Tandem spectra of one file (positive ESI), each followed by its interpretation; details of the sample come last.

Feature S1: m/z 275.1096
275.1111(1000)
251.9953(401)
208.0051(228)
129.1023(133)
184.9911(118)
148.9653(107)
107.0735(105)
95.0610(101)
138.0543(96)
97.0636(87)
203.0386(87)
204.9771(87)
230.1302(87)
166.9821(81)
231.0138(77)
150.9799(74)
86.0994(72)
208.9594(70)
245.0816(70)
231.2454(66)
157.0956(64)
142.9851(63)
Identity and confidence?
Not annotated. It comes off at 85 s.

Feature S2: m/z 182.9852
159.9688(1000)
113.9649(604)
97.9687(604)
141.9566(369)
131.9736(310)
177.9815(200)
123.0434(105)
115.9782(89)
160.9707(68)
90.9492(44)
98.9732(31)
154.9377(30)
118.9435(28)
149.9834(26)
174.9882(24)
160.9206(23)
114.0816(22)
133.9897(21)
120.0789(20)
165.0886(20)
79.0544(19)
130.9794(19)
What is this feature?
Likely inorganic or metal-containing ion. Confidence 0.80. It comes off at 103 s.

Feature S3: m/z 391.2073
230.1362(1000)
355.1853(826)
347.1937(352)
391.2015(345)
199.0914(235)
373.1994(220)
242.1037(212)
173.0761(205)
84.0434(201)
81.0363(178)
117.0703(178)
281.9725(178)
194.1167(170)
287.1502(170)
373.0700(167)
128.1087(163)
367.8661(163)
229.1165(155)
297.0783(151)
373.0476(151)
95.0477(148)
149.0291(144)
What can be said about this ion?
Fragments with one fitting formula: 117.0703 C9H9+. It comes off at 116 s.

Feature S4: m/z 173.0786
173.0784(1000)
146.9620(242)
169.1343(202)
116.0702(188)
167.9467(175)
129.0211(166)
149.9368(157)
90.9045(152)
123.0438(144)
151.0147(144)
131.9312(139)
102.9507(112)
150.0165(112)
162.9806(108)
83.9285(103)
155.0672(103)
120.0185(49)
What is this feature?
The ion is C6H14NaO4+. This ion alone may not settle the call. Much of the strong signal is not assigned to this ion. It comes off at 104 s.

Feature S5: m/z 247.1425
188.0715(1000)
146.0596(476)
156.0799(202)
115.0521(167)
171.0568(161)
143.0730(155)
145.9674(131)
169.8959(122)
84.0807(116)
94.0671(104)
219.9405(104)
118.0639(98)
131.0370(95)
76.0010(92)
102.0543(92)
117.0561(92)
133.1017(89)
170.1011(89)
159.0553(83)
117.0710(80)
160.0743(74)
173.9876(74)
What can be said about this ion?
Mass differences fit C3H9NO2 to 156.0799. Fragments with one fitting formula: 133.1017 C10H13+, 84.0807 C5H10N+. It comes off at 94 s.

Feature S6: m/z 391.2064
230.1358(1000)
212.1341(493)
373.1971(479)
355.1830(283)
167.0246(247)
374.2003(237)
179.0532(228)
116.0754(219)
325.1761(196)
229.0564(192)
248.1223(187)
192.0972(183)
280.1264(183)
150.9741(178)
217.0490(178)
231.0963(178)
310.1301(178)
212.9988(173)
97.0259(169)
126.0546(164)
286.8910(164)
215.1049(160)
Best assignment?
Mass differences fit H2O to 373.1971. Fragments with one fitting formula: 126.0546 C6H8NO2+. It comes off at 110 s.

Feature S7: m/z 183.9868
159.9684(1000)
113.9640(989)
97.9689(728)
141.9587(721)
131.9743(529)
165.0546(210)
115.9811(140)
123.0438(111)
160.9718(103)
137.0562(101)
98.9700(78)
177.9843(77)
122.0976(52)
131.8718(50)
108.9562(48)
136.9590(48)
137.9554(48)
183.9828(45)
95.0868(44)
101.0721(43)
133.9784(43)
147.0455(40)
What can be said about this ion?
Likely inorganic or metal-containing ion. Confidence 0.80. It comes off at 88 s.

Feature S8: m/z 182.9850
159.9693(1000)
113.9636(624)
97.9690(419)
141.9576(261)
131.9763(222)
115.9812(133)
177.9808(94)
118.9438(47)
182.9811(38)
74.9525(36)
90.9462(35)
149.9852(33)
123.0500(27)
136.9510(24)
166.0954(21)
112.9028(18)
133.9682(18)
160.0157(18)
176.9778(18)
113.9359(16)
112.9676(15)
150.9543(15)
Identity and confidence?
Likely inorganic or metal-containing ion. Confidence 0.80. It comes off at 102 s.

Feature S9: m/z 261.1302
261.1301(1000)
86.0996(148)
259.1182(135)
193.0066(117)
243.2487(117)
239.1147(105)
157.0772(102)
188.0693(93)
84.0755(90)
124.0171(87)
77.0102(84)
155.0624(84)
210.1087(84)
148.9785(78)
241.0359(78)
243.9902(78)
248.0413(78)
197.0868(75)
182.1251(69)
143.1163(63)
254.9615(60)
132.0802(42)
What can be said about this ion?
Ion formula probably C10H22NaO6+. This ion alone may not settle the call. It comes off at 112 s.

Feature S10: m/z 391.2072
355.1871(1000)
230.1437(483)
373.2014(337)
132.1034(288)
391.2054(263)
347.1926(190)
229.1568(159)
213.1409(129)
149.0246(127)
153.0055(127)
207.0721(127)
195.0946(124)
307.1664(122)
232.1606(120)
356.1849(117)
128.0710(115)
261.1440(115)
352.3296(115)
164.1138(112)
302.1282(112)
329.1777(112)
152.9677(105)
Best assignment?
Mass differences fit 2 H2O to 355.1871. Fragments with one fitting formula: 128.0710 C6H10NO2+. It comes off at 117 s.

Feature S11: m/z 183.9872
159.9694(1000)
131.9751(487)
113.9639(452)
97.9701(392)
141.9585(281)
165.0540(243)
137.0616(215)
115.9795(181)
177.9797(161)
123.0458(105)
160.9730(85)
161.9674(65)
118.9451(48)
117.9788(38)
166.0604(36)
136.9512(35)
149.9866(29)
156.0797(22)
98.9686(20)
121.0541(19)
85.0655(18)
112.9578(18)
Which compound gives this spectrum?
Likely inorganic or metal-containing ion. Confidence 0.80. It comes off at 89 s.

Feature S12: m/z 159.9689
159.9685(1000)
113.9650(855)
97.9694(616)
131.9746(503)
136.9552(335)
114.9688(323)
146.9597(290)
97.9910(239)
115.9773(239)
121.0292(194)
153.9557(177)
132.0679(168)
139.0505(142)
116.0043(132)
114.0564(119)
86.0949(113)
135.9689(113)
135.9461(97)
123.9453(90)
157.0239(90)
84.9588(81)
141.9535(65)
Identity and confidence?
Likely inorganic or metal-containing ion. Confidence 0.65. It comes off at 93 s.

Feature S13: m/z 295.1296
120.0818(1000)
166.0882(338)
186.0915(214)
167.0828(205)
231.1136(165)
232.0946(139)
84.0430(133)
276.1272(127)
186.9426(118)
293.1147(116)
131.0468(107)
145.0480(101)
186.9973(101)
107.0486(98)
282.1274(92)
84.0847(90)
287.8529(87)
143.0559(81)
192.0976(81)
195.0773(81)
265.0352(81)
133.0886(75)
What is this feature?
Tentatively Glutamylphenylalanine, NC(CCC(=O)NC(Cc1ccccc1)C(=O)O)C(=O)O (C14H18N2O5, [M+H]+). It comes off at 98 s.

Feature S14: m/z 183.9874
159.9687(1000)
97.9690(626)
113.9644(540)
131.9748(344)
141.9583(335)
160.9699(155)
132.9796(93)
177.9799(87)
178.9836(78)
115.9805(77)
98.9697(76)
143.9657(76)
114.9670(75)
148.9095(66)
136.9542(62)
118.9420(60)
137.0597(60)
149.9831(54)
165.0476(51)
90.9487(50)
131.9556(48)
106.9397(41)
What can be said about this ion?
Likely inorganic or metal-containing ion. Confidence 0.80. It comes off at 86 s.

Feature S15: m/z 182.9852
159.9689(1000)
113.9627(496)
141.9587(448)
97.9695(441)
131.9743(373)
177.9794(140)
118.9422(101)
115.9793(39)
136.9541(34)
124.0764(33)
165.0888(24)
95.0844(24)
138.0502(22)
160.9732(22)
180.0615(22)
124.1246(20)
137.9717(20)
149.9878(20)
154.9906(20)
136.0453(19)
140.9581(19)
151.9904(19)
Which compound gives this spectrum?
Likely inorganic or metal-containing ion. Confidence 0.80. It comes off at 101 s.

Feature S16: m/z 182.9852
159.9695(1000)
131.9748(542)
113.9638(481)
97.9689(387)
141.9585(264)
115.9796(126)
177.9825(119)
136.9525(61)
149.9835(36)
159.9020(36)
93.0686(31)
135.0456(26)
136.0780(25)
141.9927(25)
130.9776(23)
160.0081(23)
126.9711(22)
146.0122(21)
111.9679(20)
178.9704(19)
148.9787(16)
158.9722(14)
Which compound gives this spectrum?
Likely inorganic or metal-containing ion. Confidence 0.80. It comes off at 111 s.

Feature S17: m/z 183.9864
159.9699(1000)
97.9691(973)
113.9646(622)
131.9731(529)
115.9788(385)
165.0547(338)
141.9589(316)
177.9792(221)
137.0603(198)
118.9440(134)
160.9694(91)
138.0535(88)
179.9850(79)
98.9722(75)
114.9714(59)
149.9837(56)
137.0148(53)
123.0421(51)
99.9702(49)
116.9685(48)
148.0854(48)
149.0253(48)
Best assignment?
Likely inorganic or metal-containing ion. Confidence 0.80. It comes off at 87 s.

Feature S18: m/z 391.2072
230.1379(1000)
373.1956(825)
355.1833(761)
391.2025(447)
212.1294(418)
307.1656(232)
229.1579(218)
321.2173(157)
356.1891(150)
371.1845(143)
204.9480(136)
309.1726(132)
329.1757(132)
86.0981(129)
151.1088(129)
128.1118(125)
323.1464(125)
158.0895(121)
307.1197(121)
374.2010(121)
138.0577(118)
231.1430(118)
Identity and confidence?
Ion formula probably C17H31N2O8+. It comes off at 119 s.

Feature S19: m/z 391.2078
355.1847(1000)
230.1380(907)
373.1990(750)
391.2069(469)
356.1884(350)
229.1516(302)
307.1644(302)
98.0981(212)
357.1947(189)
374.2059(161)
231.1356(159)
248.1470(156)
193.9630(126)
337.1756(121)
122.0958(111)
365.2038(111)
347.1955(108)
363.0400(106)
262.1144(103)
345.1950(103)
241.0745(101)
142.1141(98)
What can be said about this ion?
Mass differences fit 3 H2O to 337.1756. It comes off at 122 s.

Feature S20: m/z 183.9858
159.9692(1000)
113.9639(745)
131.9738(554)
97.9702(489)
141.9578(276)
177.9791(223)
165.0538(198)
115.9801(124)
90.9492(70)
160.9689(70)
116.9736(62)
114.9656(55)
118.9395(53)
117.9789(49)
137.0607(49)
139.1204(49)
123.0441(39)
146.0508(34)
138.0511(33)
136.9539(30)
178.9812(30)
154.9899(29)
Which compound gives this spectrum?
Likely inorganic or metal-containing ion. Confidence 0.80. It comes off at 85 s.

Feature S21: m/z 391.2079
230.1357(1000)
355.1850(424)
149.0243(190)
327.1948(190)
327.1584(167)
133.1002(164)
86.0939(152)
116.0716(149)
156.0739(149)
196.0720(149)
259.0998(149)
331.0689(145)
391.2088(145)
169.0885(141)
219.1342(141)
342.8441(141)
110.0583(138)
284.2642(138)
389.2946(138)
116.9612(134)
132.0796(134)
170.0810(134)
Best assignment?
Fragments with one fitting formula: 170.0810 C8H12NO3+. It comes off at 110 s.

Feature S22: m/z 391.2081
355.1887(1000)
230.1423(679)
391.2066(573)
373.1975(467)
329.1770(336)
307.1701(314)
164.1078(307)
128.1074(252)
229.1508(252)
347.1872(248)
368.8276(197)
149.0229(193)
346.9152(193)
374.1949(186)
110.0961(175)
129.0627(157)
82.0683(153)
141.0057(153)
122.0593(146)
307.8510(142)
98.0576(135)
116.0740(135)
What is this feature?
Mass differences fit H2O to 373.1975. Fragments with one fitting formula: 128.1074 C7H14NO+, 110.0961 C7H12N+. It comes off at 123 s.

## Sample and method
Organism or sample type: Homo sapiens
Acquired on: maXis
Material: feces (swab extract)
Extract: 90% ethanol
Data set: AMG 500 09202016
MassIVE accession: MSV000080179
